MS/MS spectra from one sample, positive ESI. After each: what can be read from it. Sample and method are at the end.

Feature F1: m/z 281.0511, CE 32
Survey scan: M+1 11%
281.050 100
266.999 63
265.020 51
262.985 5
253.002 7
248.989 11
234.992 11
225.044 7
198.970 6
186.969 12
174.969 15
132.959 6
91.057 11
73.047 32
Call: Likely siloxane background ion. Confidence 0.95. It comes off at 102 s.

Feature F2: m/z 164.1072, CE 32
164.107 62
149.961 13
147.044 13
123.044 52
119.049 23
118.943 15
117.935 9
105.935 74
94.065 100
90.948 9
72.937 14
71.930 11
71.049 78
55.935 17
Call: Likely formula C10H13NO ([M+H]+, ion C10H14NO+). The spectrum may be mixed. It comes off at 102 s.

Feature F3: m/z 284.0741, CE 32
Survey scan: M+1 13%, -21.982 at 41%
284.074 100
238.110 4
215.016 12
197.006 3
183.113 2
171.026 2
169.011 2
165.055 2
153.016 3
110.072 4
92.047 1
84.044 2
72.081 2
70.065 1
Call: Likely formula C10H15NO7 ([M+Na]+, ion C10H15NNaO7+). Confidence 0.75. It comes off at 103 s.
Assigned peaks: 284.074: C10H15NNaO7+ (precursor) | 215.016: C6H8NaO7+ (C4H7N lost) | 197.006: C6H6NaO6+ (C4H9NO lost) | 171.026: C5H8NaO5+ | 169.011: C5H6NaO5+ | 165.055: C9H9O3+ | 153.016: C5H6NaO4+ | 92.047: C4H7NNa+ | 84.044: C4H6NO+ | 72.081: C4H10N+ | 70.065: C4H8N+

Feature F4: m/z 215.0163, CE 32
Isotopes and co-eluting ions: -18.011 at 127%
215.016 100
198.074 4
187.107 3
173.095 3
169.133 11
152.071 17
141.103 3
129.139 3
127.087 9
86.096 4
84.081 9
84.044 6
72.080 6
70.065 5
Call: Likely inorganic or metal-containing ion. A better scan would help confirm this. Confidence 0.78. It comes off at 104 s.

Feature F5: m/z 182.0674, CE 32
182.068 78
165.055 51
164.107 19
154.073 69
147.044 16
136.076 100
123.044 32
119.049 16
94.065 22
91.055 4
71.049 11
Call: Ion formula C6H8N5O2+; adduct and structure open. The spectrum may be mixed. It comes off at 106 s.

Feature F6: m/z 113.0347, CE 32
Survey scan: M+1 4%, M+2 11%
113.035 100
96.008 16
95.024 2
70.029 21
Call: Likely Uracil, O=c1cc[nH]c(=O)[nH]1 or a close isomer (C4H4N2O2, [M+H]+). Class: Diazines. Confidence 0.80. It comes off at 107 s.
Assigned peaks: 113.035: C4H5N2O2+ (precursor) | 96.008: C4H2NO2+ (NH3 lost) | 95.024: C4H3N2O+ (H2O lost) | 70.029: C3H4NO+ (HNCO lost)
Ranked candidates for C4H4N2O2 [M+H]+: Uracil, O=c1cc[nH]c(=O)[nH]1, p=43% | not listed, p=57%

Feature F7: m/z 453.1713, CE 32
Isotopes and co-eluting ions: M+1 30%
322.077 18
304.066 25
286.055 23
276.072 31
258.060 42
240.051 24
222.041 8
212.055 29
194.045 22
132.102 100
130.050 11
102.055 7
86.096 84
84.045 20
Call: Tentative composition C17H29N2O12+. Confidence 0.70. It comes off at 107 s.
Assigned peaks: 322.077: C11H16NO10+ | 304.066: C11H14NO9+ | 276.072: C10H14NO8+ | 258.060: C10H12NO7+ | 240.051: C10H10NO6+ | 222.041: C10H8NO5+ | 212.055: C9H10NO5+ | 194.045: C9H8NO4+ | 132.102: C6H14NO2+ | 130.050: C5H8NO3+ | 102.055: C4H8NO2+ | 86.096: C5H12N+ | 84.045: C4H6NO+

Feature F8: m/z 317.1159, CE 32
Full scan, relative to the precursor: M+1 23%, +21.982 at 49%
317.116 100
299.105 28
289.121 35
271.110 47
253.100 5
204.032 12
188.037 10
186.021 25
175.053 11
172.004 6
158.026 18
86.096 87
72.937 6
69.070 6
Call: Reads as iron adduct ion (FeC12H25N2O4+). Confidence 0.84. It comes off at 107 s.

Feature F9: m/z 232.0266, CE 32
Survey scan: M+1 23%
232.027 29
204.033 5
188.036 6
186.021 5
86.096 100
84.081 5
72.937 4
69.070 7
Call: Likely inorganic or metal-containing ion. A better scan would help confirm this. Confidence 0.78. It comes off at 107 s.

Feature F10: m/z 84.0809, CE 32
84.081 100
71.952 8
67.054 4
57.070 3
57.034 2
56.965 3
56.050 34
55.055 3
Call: Losses from the precursor: C2H4 to 56.050. By mass alone: 67.054 C5H7+, 57.070 C4H9+, 56.050 C3H6N+, 55.055 C4H7+. Formula: undetermined. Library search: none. The spectrum may be mixed. It comes off at 108 s.

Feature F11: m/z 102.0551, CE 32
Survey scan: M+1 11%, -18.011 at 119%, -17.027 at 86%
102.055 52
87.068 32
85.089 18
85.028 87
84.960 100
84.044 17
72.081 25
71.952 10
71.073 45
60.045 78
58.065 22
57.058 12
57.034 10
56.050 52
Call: Ion formula C4H8NO2+; adduct and structure open. Confidence 1.00. It comes off at 108 s.
Assigned peaks: 102.055: C4H8NO2+ (precursor) | 85.028: C4H5O2+ (NH3 lost) | 84.044: C4H6NO+ (H2O lost) | 60.045: C2H6NO+ (C2H2O lost) | 58.065: C3H8N+ (CO2 lost) | 57.034: C3H5O+ (CH3NO lost) | 56.050: C3H6N+ (CH2O2 lost)

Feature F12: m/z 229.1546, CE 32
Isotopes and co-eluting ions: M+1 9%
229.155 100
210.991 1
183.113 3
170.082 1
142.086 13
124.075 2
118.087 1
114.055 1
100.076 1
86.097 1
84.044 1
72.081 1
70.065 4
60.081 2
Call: [M]+ of C11H21N2O3; best candidate, uncertain: Tmap, CC(C(=O)N1CCCC1C(=O)[O-])[N+](C)(C)C. Class: Carboxylic acids and derivatives. Confidence 0.68. It comes off at 108 s.
Assigned peaks: 229.155: C11H21N2O3+ (precursor) | 183.113: C9H15N2O2+ (C2H6O lost) | 170.082: C8H12NO3+ (C3H9N lost) | 142.086: C7H12NO2+ (C4H9NO lost) | 124.075: C7H10NO+ | 118.087: C5H12NO2+ | 114.055: C5H8NO2+ | 100.076: C5H10NO+ | 86.097: C5H12N+ | 84.044: C4H6NO+ | 72.081: C4H10N+ | 70.065: C4H8N+ | 60.081: C3H10N+
Ranked candidates for C11H20N2O3 [M]+: Tmap, CC(C(=O)N1CCCC1C(=O)[O-])[N+](C)(C)C, p=68% | not listed, p=32%

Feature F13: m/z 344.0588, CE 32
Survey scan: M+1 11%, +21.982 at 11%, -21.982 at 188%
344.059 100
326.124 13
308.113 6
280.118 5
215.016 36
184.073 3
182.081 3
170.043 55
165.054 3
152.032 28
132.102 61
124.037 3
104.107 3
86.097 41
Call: Likely formula C11H15NO10 ([M+Na]+, ion C11H15NNaO10+). Class: Carboxylic acids and derivatives. A better scan would help confirm this. Confidence 0.88. It comes off at 108 s.
Assigned peaks: 344.059: C11H15NNaO10+ (precursor) | 215.016: C6H8NaO7+ | 182.081: C9H12NO3+ | 170.043: C5H9NNaO4+ | 165.054: C9H9O3+ | 152.032: C5H7NNaO3+ | 124.037: C4H7NNaO2+ | 86.097: C5H12N+
Ranked candidates for C11H15NO10 [M+Na]+: O=C(O)CCC(NC(=O)CC(O)(CC(=O)O)C(=O)O)C(=O)O, p=16% | O=C(O)CCC(NC(=O)C(O)(CC(=O)O)CC(=O)O)C(=O)O, p=5% | not listed, p=79%

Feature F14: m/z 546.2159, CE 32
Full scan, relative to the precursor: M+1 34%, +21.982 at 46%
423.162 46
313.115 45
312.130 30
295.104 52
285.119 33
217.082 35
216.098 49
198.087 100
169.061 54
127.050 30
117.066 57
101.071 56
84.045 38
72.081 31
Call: By mass alone: 169.061 C7H9N2O3+, 127.050 C5H7N2O2+, 117.066 C4H9N2O2+, 101.071 C4H9N2O+, 84.045 C4H6NO+, 72.081 C4H10N+. Possible markers: 84.045 (glutamate or glutamine fragment). Formula: undetermined. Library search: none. It comes off at 108 s.

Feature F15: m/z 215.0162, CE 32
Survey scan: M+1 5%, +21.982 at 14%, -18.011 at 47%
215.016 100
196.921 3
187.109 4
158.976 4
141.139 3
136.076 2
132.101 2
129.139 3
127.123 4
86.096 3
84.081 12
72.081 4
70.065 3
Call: Likely inorganic or metal-containing ion. A better scan would help confirm this. Confidence 0.78. It comes off at 109 s.

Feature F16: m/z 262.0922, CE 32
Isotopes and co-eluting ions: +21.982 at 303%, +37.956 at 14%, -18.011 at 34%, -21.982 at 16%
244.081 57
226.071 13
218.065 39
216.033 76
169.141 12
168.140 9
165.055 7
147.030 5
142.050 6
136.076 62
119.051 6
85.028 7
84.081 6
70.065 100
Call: [M+Na]+ of C9H13N5O3; best candidate, uncertain: Dihydrobiopterin, CC(O)C(O)C1=Nc2c([nH]c(N)nc2=O)NC1. Another ion of the same compound would help confirm this. Confidence 0.69. It comes off at 109 s.
Assigned peaks: 244.081: C9H11N5NaO2+ (H2O lost) | 218.065: C7H9N5NaO2+ (C2H4O lost) | 142.050: C6H8NO3+ | 85.028: C4H5O2+ | 84.081: C5H10N+ | 70.065: C4H8N+

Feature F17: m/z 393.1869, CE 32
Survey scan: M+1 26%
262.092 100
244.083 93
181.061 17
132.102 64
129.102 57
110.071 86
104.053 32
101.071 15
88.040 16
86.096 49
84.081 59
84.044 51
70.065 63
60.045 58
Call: Tentative composition C16H29N2O9+. This spectrum alone may not be enough to confirm it. Confidence 0.74. It comes off at 110 s.
Assigned peaks: 262.092: C10H16NO7+ | 244.083: C10H14NO6+ | 181.061: C8H9N2O3+ | 132.102: C6H14NO2+ | 129.102: C6H13N2O+ | 101.071: C4H9N2O+ | 88.040: C3H6NO2+ | 86.096: C5H12N+ | 84.081: C5H10N+ | 84.044: C4H6NO+ | 70.065: C4H8N+ | 60.045: C2H6NO+

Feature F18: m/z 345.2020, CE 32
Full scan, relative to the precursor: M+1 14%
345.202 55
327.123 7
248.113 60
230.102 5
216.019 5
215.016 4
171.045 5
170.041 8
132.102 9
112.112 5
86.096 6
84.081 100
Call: Tentative formulas, best first: C16H29N2O6+ (60% of fragment height). If right, neutral C16H28N2O6, [M+H]+. Under C16H29N2O6+: peaks explained: 248.113 C10H18NO6+, 230.102 C10H16NO5+, 132.102 C6H14NO2+, 112.112 C7H14N+, 86.096 C5H12N+, 84.081 C5H10N+. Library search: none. It comes off at 110 s.

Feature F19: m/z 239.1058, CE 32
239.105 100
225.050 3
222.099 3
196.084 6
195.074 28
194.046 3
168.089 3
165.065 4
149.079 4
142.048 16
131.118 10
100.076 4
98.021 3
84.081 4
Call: By mass alone: 131.118 C6H15N2O+, 100.076 C5H10NO+, 84.081 C5H10N+. Formula: undetermined. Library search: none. The spectrum may be mixed. It comes off at 110 s.

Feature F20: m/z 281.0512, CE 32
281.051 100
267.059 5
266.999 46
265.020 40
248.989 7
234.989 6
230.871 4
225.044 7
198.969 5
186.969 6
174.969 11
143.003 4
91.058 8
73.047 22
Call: Likely siloxane background ion. Confidence 0.95. It comes off at 110 s.

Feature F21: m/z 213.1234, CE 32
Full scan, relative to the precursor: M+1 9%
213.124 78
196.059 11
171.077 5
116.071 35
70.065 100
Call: Tentatively Pro-Pro, O=C(O)C1CCCN1C(=O)C1CCCN1 or a related isomer (C10H16N2O3, [M+H]+). Class: Carboxylic acids and derivatives. Confidence 0.60. It comes off at 110 s.
Assigned peaks: 213.124: C10H17N2O3+ (precursor) | 171.077: C7H11N2O3+ (C3H6 lost) | 116.071: C5H10NO2+ (C5H7NO lost) | 70.065: C4H8N+
Ranked candidates for C10H16N2O3 [M+H]+: Pro-Pro, O=C(O)C1CCCN1C(=O)C1CCCN1, p=60% | not listed, p=40%

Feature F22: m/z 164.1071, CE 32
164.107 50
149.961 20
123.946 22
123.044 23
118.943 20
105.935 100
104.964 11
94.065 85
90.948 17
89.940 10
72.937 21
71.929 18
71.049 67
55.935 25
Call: Likely formula C10H13NO ([M+H]+, ion C10H14NO+). Some main peaks are unassigned, so the spectrum may be mixed. The spectrum may be mixed. It comes off at 110 s.

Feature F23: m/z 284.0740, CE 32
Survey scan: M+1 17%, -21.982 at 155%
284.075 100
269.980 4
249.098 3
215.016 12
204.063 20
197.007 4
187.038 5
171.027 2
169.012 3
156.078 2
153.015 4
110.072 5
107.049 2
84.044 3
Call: Likely formula C10H15NO7 ([M+Na]+, ion C10H15NNaO7+). A better scan would help confirm this. Confidence 0.70. It comes off at 111 s.
Assigned peaks: 284.075: C10H15NNaO7+ (precursor) | 215.016: C6H8NaO7+ (C4H7N lost) | 204.063: C9H11NNaO3+ (CH4O4 lost) | 197.007: C8H5O6+ (C2H10NNaO lost) | 171.027: C5H8NaO5+ | 107.049: C7H7O+ | 84.044: C4H6NO+

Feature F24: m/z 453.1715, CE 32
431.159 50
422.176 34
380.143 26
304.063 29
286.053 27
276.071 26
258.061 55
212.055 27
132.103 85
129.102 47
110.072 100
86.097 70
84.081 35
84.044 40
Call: By mass alone: 129.102 C6H13N2O+, 110.072 C5H8N3+, 86.097 C5H12N+, 84.081 C5H10N+, 84.044 C4H6NO+. Possible markers: 110.072 (histidine immonium), 86.097 (leucine or isoleucine immonium), 84.081 (lysine or pipecolate immonium). Formula: undetermined. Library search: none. It comes off at 111 s.

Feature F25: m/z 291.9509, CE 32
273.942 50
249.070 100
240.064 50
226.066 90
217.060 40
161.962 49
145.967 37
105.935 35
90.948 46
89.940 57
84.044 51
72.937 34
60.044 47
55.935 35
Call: Likely inorganic or metal-containing ion. A better scan would help confirm this. Confidence 0.78. The spectrum may be mixed. It comes off at 112 s.

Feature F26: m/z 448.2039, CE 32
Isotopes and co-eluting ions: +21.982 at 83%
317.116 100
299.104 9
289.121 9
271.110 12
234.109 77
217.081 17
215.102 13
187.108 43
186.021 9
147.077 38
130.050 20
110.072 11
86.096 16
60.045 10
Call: Likely formula C17H29N5O9 ([M+H]+, ion C17H30N5O9+). Class: Polypeptides. Confidence 0.99. It comes off at 112 s.
Assigned peaks: 234.109: C8H16N3O5+ | 217.081: C6H11N5O4+• | 215.102: C9H15N2O4+ | 187.108: C8H15N2O3+ | 147.077: C5H11N2O3+ | 130.050: C5H8NO3+ | 110.072: C5H8N3+ | 86.096: C5H12N+ | 60.045: C2H6NO+
Ranked candidates for C17H29N5O9 [M+H]+: CC(C)C(NC(=O)C(N)CC(=O)O)C(=O)NC(CO)C(=O)NC(CCC(N)=O)C(=O)O (in silico), p=21% | not listed, p=79%

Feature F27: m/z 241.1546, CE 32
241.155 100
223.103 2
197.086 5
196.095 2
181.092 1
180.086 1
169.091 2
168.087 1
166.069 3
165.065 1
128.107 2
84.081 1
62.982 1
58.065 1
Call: Ion formula C12H21N2O3+; adduct and structure open. A better scan would help confirm this. It comes off at 112 s.

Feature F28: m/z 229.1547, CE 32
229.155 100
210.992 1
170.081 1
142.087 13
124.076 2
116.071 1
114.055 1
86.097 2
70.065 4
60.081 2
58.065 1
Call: [M]+ of C11H21N2O3; best candidate, uncertain: Tmap, CC(C(=O)N1CCCC1C(=O)[O-])[N+](C)(C)C. Class: Carboxylic acids and derivatives. Confidence 0.70. It comes off at 112 s.
Assigned peaks: 229.155: C11H21N2O3+ (precursor) | 170.081: C8H12NO3+ (C3H9N lost) | 142.087: C7H12NO2+ (C4H9NO lost) | 124.076: C7H10NO+ | 116.071: C5H10NO2+ | 114.055: C5H8NO2+ | 86.097: C5H12N+ | 70.065: C4H8N+ | 60.081: C3H10N+ | 58.065: C3H8N+
Ranked candidates for C11H20N2O3 [M]+: Tmap, CC(C(=O)N1CCCC1C(=O)[O-])[N+](C)(C)C, p=70% | not listed, p=30%

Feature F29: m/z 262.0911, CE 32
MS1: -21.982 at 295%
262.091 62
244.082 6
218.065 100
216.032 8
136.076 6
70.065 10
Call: [M+Na]+ of C9H13N5O3; best candidate, uncertain: Dihydrobiopterin, CC(O)C(O)C1=Nc2c([nH]c(N)nc2=O)NC1. Confidence 0.62. It comes off at 113 s.
Assigned peaks: 262.091: C9H13N5NaO3+ (precursor) | 244.082: C9H11N5NaO2+ (H2O lost) | 218.065: C7H9N5NaO2+ (C2H4O lost) | 70.065: C4H8N+
Ranked candidates for C9H13N5O3 [M+Na]+: Dihydrobiopterin, CC(O)C(O)C1=Nc2c([nH]c(N)nc2=O)NC1, p=62% | not listed, p=38%

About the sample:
Species: Homo sapiens
MS platform: Thermo Q Exactive HF-X Orbitrap
Material: seminal plasma
Clinical group: low semen quality
Birth outcome: Live birth
This injection: chromatography: Reversed phase; Acquity UPLC HSS T3 C18 (100 x 2.1mm, 1.8um); seminal quality: LSQ
Dataset: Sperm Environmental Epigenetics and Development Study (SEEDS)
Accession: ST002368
